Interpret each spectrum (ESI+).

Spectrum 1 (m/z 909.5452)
(57.0704; 17) "C4H9+"
(67.0547; 15) "C5H7+"
(71.0859; 9) "C5H11+"
(79.0545; 10) "C6H7+"
(81.0701; 18) "C6H9+"
(93.0700; 14) "C7H9+"
(95.0857; 13) "C7H11+"
(104.1071; 9)
(146.9818; 9) "C2H5NaO4P+"
(283.0193; 100) "C6H13NaO9P+"
Assignment: Tentatively the lipid PI 38:4 (C47H83O13P, [M+Na]+). Another ion of the same compound would help confirm this. Observed at 491 s.

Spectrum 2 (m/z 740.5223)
(57.0705; 61) "C4H9+"
(67.0547; 80) "C5H7+"
(71.0859; 38) "C5H11+"
(81.0701; 95) "C6H9+"
(83.0857; 39) "C6H11+"
(93.0700; 52) "C7H9+"
(95.0857; 100) "C7H11+"
(109.1014; 48) "C8H13+"
(184.0735; 82) "C5H15NO4P+"
(313.2737; 60) "C19H37O3+"
Assignment: Best ion formula, uncertain: C41H75NO8P+. Observed at 492 s.

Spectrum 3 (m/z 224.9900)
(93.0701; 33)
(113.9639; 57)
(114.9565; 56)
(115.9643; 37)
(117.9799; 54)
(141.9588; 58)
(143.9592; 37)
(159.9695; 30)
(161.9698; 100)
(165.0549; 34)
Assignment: Likely inorganic or metal-containing ion. Observed at 503 s.

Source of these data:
Organism or sample type: Mus musculus
Instrument: Q Exactive
Method: C18 positive mode DDA Q Exactive
Title: Maternal Infant Mouse Antibiotics
